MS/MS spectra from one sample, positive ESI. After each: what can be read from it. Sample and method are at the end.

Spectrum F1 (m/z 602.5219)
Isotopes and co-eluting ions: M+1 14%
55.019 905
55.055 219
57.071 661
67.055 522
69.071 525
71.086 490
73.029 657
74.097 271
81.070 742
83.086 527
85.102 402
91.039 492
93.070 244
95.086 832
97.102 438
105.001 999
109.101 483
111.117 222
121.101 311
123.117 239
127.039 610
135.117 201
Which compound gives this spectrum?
Ion formula C39H69O4+; adduct and structure open. Likely class: Glycerolipids. What was isolated is the M+1 isotope of that ion. RT 16.6 min. Energy setting: 30.

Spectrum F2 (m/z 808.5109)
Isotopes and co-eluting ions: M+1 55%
57.071 154 C4H9+
67.055 125 C5H7+
69.071 82 C5H9+
71.086 173 C5H11+
79.055 73 C6H7+
81.070 202 C6H9+
83.086 81 C6H11+
84.081 126 C5H10N+
85.102 107 C6H13+
91.055 117 C7H7+
93.070 124 C7H9+
95.086 236 C7H11+
109.101 130 C8H13+
117.070 70 C9H9+
123.117 122
131.085 95 C10H11+
184.073 999 C5H15NO4P+
313.273 79
368.351 86
369.182 202 C19H30O5P+
623.503 169
707.383 76
Which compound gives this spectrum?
Likely formula C44H74NO10P ([M+H]+, ion C44H75NO10P+). Likely class: Glycerophospholipids. RT 16.6 min. Energy setting: 30.

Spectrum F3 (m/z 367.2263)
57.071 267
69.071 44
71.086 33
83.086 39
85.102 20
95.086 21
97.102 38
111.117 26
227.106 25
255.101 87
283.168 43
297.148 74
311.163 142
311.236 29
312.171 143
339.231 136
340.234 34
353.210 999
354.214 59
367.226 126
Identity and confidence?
Likely formula C24H30O3 ([M+H]+, ion C24H31O3+). RT 16.6 min. Energy setting: 30.

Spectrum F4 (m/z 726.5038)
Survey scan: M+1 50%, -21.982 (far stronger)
57.071 53 C4H9+
69.071 37
71.086 34
74.097 122 C4H12N+
81.070 41 C6H9+
83.086 39
86.097 287 C5H12N+
95.086 65 C7H11+
105.070 53 C8H9+
109.101 58 C8H13+
116.968 290
146.982 831 C2H5NaO4P+
152.989 36
164.992 35
184.073 583
195.036 999
196.039 70
353.187 50 C17H31NaO4P+
521.456 152
522.459 66
543.437 176
544.440 61
What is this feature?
Probably PC 30:1, C38H74NO8P, as [M+Na]+. RT 16.6 min. Energy setting: 30.

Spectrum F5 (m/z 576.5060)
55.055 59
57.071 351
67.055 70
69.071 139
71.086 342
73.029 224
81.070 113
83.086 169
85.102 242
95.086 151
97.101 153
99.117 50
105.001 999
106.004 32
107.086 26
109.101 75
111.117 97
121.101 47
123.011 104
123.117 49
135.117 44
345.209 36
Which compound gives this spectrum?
By mass alone: 111.117 C8H15+, 109.101 C8H13+, 97.101 C7H13+, 95.086 C7H11+, 85.102 C6H13+, 83.086 C6H11+, 81.070 C6H9+, 73.029 C3H5O2+, 71.086 C5H11+, 69.071 C5H9+, 67.055 C5H7+. No confident formula. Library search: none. The spectrum may be mixed. RT 16.6 min. Energy setting: 30.

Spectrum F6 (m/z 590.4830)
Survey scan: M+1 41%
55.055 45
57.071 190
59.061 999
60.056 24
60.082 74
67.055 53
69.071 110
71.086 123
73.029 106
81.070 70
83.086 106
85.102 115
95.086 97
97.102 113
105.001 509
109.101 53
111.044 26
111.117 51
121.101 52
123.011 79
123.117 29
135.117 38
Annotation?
By mass alone: 121.101 C9H13+, 111.117 C8H15+, 109.101 C8H13+, 97.102 C7H13+, 95.086 C7H11+, 85.102 C6H13+, 83.086 C6H11+, 81.070 C6H9+, 73.029 C3H5O2+, 71.086 C5H11+, 69.071 C5H9+, 67.055 C5H7+. No confident formula. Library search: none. RT 16.7 min. Energy setting: 30.

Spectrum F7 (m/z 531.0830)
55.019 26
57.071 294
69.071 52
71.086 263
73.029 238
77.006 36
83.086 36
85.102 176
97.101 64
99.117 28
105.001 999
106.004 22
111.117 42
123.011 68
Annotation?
By mass alone: 97.101 C7H13+, 85.102 C6H13+, 73.029 C3H5O2+, 71.086 C5H11+, 69.071 C5H9+. No confident formula. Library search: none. The spectrum may be mixed. RT 16.7 min. Energy setting: 30.

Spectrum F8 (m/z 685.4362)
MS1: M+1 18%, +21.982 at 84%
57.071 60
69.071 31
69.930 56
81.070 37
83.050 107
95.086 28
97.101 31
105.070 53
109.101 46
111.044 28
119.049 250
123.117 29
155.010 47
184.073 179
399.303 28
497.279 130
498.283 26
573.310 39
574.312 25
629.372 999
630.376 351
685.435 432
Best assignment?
By mass alone: 105.070 C8H9+, 83.050 C5H7O+. No confident formula. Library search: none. RT 16.7 min. Energy setting: 30.

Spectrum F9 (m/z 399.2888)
57.071 999 C4H9+
69.071 96 C5H9+
71.086 158 C5H11+
81.070 101 C6H9+
83.086 82 C6H11+
85.102 117 C6H13+
95.086 130 C7H11+
97.102 90 C7H13+
105.070 97 C8H9+
109.101 129 C8H13+
119.049 254 C8H7O+
123.117 79
129.055 87 C6H9O3+
137.060 240 C8H9O2+
231.101 97 C14H15O3+
259.133 170 C16H19O3+
269.153 144 C18H21O2+
287.164 347 C18H23O3+
314.187 118
315.195 317
343.226 244
383.222 123
Which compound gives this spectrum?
Ion formula probably C26H39O3+. RT 16.7 min. Energy setting: 30.

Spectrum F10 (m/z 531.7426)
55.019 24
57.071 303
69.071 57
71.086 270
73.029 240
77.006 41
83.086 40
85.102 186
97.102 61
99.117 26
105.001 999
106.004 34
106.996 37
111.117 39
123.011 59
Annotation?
By mass alone: 97.102 C7H13+, 85.102 C6H13+, 73.029 C3H5O2+, 71.086 C5H11+, 69.071 C5H9+. No confident formula. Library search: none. The spectrum may be mixed. RT 16.7 min. Energy setting: 30.

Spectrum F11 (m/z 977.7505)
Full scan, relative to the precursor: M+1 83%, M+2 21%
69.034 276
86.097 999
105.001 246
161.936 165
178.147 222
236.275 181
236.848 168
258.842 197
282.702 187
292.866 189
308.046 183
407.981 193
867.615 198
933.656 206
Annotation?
By mass alone: 86.097 C5H12N+, 69.034 C4H5O+. Possible markers: 86.097 (leucine or isoleucine immonium). No confident formula. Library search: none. RT 16.7 min. Energy setting: 30.

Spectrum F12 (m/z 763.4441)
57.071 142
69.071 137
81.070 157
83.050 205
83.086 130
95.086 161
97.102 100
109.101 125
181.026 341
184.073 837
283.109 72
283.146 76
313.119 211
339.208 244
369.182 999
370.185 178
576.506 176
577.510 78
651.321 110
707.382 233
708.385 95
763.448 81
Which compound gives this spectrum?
Mass differences fit C4H8 to 707.382. By mass alone: 109.101 C8H13+, 97.102 C7H13+, 95.086 C7H11+, 83.086 C6H11+, 83.050 C5H7O+, 81.070 C6H9+, 69.071 C5H9+. No confident formula. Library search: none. RT 16.7 min. Energy setting: 30.

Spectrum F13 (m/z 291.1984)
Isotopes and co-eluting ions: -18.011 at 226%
55.019 37
57.071 177 C4H9+
71.086 145 C5H11+
77.006 151 C2H5OS+
85.102 71 C6H13+
105.001 999 C3H5O2S+
106.004 35
106.997 20
123.011 47 C3H7O3S+
Which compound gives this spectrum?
Ion formula probably C15H31O3S+. RT 16.7 min. Energy setting: 30.

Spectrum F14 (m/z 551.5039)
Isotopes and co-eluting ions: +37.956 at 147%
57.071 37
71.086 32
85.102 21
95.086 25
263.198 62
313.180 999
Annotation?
Ion formula probably C35H67O4+. The call may need more than this one scan. Much of the strong signal is not assigned to this ion. RT 16.7 min. Energy setting: 30.

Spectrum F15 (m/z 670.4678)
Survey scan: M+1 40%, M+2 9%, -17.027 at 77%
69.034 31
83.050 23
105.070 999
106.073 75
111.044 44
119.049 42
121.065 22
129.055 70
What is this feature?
By mass alone: 129.055 C6H9O3+, 105.070 C8H9+. No confident formula. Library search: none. RT 16.7 min. Energy setting: 30.

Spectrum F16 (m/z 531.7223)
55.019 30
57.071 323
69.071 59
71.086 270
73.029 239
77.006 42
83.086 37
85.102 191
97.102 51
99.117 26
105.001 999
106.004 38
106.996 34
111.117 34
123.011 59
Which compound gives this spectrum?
By mass alone: 97.102 C7H13+, 85.102 C6H13+, 73.029 C3H5O2+, 71.086 C5H11+, 69.071 C5H9+. No confident formula. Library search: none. The spectrum may be mixed. RT 16.7 min. Energy setting: 30.

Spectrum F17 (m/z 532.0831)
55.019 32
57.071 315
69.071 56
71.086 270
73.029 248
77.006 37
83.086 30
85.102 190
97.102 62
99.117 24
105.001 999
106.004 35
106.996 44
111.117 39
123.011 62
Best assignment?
By mass alone: 97.102 C7H13+, 85.102 C6H13+, 73.029 C3H5O2+, 71.086 C5H11+, 69.071 C5H9+. No confident formula. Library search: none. The spectrum may be mixed. RT 16.7 min. Energy setting: 30.

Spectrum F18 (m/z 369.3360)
57.071 980 C4H9+
67.055 169 C5H7+
69.071 187 C5H9+
71.086 632 C5H11+
81.070 326 C6H9+
83.086 232 C6H11+
85.065 187 C5H9O+
85.102 405 C6H13+
91.058 759
95.086 444 C7H11+
97.102 291 C7H13+
109.101 350 C8H13+
111.117 148 C8H15+
120.058 134
123.117 252
285.009 332
285.278 118
297.148 95
303.020 102
312.170 105
353.210 999
354.214 308
What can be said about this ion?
Likely formula C23H44O3 ([M+H]+, ion C23H45O3+). RT 16.7 min. Energy setting: 30.

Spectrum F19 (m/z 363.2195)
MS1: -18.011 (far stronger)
55.019 128 C3H3O+
57.071 601 C4H9+
58.074 30
67.055 24
69.071 47 C5H9+
71.086 520 C5H11+
73.029 999 C3H5O2+
74.032 29
81.070 30
85.102 356 C6H13+
86.105 23
95.086 48 C7H11+
97.101 22
99.117 41 C7H15+
105.001 960 C3H5O2S+
106.004 29
109.101 52 C8H13+
123.011 64 C3H7O3S+
123.117 25
177.021 163 C6H9O4S+
195.032 34
Which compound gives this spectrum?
Ion formula probably C18H35O5S+. RT 16.7 min. Energy setting: 30.
Structure candidates for C18H34O5S [M+H]+, most likely first: 17% CCCCCCCCCCCCOC(=O)CCS(=O)CCC(=O)O (in silico); 83% something else

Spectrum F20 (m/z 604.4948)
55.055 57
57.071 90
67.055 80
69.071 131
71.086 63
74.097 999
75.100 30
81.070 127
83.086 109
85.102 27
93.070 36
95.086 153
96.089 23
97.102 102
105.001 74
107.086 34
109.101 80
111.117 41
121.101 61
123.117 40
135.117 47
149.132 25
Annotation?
By mass alone: 121.101 C9H13+, 109.101 C8H13+, 97.102 C7H13+, 95.086 C7H11+, 83.086 C6H11+, 81.070 C6H9+, 74.097 C4H12N+, 71.086 C5H11+, 69.071 C5H9+. Tentative formulas, best first: C34H70NO5S+ (83% of fragment height); C37H66NO5+ (79% of fragment height). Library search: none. RT 16.7 min. Energy setting: 30.

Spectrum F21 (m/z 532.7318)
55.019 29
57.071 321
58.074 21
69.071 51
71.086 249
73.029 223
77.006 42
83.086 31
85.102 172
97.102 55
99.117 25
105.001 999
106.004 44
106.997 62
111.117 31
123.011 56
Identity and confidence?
By mass alone: 97.102 C7H13+, 85.102 C6H13+, 73.029 C3H5O2+, 71.086 C5H11+, 69.071 C5H9+. No confident formula. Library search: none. The spectrum may be mixed. RT 16.7 min. Energy setting: 30.

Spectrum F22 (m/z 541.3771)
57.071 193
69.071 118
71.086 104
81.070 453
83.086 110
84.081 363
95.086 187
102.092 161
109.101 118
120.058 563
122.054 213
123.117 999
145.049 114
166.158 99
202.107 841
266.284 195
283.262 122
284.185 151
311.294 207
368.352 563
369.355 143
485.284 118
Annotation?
By mass alone: 109.101 C8H13+, 102.092 C5H12NO+, 95.086 C7H11+, 84.081 C5H10N+, 83.086 C6H11+, 81.070 C6H9+, 71.086 C5H11+, 69.071 C5H9+. Possible markers: 84.081 (lysine or pipecolate immonium). No confident formula. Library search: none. RT 16.7 min. Energy setting: 30.

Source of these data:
Organism or sample type: Cricetulus griseus
MS platform: Thermo Q Exactive Orbitrap
Extract: acidified chloroform/methanol (1:2)
Material: Golgi membrane from CHO cells
Run details: Golgi membrane sample; chromatography: Reversed phase; ACQUITY BEH C8 column (2.1 × 100 mm, 1.7 µm)
Dataset: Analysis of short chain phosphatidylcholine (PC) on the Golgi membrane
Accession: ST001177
